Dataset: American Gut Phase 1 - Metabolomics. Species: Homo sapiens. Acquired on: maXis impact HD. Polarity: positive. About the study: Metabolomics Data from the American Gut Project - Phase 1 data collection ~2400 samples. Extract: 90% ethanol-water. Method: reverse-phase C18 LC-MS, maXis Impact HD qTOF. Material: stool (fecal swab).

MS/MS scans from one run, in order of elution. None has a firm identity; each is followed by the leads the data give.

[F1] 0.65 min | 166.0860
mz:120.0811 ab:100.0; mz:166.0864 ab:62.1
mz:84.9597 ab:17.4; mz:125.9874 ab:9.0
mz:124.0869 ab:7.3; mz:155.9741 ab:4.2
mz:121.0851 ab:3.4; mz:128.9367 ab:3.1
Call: [M+H]+ of C9H11NO2; best candidate, uncertain: Phenylalanine, NC(Cc1ccccc1)C(=O)O. This scan alone may not settle the call. Confidence 0.67.
Assigned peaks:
  m/z 120.0811 C8H10N+
  m/z 166.0864 precursor
Ranked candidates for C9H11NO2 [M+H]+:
  Phenylalanine, NC(Cc1ccccc1)C(=O)O: 67%
  something else: 33%

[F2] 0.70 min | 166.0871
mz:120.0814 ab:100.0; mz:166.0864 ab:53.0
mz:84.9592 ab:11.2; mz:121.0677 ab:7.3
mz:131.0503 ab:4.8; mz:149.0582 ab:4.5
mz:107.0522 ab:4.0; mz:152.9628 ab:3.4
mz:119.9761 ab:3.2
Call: [M+H]+ of C9H11NO2; best candidate, uncertain: Phenylalanine, NC(Cc1ccccc1)C(=O)O. This scan alone may not settle the call. Confidence 0.69.
Assigned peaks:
  m/z 120.0814 C8H10N+
  m/z 166.0864 precursor
Ranked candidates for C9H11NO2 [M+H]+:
  Phenylalanine, NC(Cc1ccccc1)C(=O)O: 69%
  something else: 31%

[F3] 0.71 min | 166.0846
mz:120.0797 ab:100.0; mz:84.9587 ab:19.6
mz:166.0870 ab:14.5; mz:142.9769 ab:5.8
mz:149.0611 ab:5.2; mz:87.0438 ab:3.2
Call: Composition C9H12NO2+; not identified further. Confidence 0.92.
Assigned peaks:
  m/z 120.0797 C8H10N+
  m/z 166.0870 precursor
Ranked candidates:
  Cinnamic acid, O=C(O)C=Cc1ccccc1 as [M+NH4]+: 30%
  Phenylalanine, NC(Cc1ccccc1)C(=O)O as [M+H]+: 8%
  something else: 62%

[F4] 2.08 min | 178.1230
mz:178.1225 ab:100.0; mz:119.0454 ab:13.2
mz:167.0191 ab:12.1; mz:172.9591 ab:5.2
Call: Tentative composition C11H16NO+. This scan alone may not settle the call.

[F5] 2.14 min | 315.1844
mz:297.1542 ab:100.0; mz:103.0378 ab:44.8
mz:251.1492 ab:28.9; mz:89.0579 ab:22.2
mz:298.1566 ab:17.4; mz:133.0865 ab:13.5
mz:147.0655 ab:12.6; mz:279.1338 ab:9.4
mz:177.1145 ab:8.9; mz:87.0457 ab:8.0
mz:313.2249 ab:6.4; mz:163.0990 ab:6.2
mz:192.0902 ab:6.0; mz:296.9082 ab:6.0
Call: Likely magnesium adduct ion: MgC15H31O3S+. Confidence 0.50.

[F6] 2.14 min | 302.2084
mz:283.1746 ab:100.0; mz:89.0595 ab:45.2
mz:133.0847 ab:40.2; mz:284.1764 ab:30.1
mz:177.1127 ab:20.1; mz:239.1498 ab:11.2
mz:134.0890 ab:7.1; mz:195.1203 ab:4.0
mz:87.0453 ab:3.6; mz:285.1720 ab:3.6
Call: Tentative composition C14H28N3O4+. This scan alone may not settle the call. Much of the strong signal is not assigned to this ion.

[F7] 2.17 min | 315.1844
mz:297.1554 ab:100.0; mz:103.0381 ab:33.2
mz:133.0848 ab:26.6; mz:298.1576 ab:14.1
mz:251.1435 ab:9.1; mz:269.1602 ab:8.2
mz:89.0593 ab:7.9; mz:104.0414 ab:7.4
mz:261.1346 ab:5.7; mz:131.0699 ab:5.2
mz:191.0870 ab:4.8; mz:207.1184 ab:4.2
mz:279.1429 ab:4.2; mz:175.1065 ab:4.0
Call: Likely magnesium adduct ion: MgC15H31O3S+. Confidence 0.50.

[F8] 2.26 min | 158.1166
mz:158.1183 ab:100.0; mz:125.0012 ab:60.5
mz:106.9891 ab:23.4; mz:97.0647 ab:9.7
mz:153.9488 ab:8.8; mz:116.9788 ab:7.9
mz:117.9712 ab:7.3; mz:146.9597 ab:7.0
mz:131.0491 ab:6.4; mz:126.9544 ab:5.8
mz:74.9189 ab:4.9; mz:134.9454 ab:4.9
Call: Composition C8H16NO2+; not identified further. This scan alone may not settle the call.

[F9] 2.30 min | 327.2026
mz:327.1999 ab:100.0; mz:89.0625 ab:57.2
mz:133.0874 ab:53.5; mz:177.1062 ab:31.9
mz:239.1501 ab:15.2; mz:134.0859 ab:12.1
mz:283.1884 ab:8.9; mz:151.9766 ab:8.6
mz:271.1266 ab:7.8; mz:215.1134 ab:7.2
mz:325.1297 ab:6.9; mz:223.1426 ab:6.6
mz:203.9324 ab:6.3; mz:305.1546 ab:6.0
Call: Tentative composition C14H31O8+. This scan alone may not settle the call. Much of the strong signal is not assigned to this ion.

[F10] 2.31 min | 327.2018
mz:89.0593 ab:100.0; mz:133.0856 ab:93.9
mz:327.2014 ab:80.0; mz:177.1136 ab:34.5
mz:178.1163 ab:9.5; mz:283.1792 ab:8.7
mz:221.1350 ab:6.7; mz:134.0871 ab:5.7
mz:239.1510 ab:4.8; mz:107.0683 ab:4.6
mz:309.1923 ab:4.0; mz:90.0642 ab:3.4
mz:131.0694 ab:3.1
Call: heptaethylene glycol, OCCOCCOCCOCCOCCOCCOCCO; C14H30O8, [M+H]+. No standard was run. This scan alone may not settle the call. Confidence 0.92.
Assigned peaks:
  m/z 89.0593 C4H9O2+ (*CCOCCO)
  m/z 133.0856 C6H13O3+ (*CCOCCOCCO)
  m/z 327.2014 precursor
Ranked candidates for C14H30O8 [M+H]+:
  heptaethylene glycol, OCCOCCOCCOCCOCCOCCOCCO: 92%
  something else: 8%

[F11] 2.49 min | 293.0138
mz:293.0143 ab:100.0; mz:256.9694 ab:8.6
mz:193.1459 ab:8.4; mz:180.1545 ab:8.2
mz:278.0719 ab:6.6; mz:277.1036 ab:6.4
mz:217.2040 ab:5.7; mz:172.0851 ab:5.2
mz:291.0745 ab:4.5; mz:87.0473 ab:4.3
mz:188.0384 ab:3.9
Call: Tentative composition C9H10N4NaO2S2+. This scan alone may not settle the call.

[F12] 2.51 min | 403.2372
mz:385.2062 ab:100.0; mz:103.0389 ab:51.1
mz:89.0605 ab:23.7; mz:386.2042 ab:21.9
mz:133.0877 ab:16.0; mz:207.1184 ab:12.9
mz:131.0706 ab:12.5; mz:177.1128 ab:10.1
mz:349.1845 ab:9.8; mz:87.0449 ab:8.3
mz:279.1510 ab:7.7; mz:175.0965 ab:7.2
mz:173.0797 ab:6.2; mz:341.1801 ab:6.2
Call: Likely magnesium adduct ion: MgC14H36N4O6Na+. Confidence 0.73.

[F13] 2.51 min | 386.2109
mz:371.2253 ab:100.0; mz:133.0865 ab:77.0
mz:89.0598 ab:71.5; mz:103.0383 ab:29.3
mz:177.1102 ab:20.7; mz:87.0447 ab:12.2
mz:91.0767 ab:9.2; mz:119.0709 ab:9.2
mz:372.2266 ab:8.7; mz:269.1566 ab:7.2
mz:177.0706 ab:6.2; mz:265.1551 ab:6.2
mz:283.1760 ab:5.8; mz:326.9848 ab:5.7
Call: Likely magnesium adduct ion: MgC13H34N2O9+. Confidence 0.74.

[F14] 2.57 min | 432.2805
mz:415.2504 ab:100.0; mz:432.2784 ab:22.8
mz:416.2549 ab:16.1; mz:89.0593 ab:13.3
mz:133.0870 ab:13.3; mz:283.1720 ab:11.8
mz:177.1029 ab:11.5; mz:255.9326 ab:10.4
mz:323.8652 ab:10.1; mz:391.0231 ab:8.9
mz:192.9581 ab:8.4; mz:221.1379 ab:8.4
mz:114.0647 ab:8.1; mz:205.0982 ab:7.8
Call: Likely Nonaethylene glycol, OCCOCCOCCOCCOCCOCCOCCOCCOCCO (C18H38O10, [M+NH4]+). Likely class: Organooxygen compounds. This scan alone may not settle the call. Confidence 0.81.
Assigned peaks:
  m/z 89.0593 C4H9O2+ (*CCOCCO)
  m/z 221.1379 C10H21O5+ (*CCOCCOCCOCCOCCO)
  m/z 415.2504 C18H39O10+
  m/z 432.2784 precursor
Ranked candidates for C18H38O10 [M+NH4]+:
  Nonaethylene glycol, OCCOCCOCCOCCOCCOCCOCCOCCOCCO: 81%
  something else: 19%

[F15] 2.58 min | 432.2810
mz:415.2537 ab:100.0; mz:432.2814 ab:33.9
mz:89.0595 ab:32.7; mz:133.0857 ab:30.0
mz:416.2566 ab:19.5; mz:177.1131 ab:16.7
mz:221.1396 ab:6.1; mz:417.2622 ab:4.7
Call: Likely Nonaethylene glycol, OCCOCCOCCOCCOCCOCCOCCOCCOCCO (C18H38O10, [M+NH4]+). Likely class: Organooxygen compounds. Confidence 0.87.
Assigned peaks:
  m/z 89.0595 C4H9O2+ (*CCOCCO)
  m/z 133.0857 C6H13O3+ (*CCOCCOCCO)
  m/z 415.2537 C18H39O10+
  m/z 432.2814 precursor
Ranked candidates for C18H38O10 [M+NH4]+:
  Nonaethylene glycol, OCCOCCOCCOCCOCCOCCOCCOCCOCCO: 87%
  something else: 13%
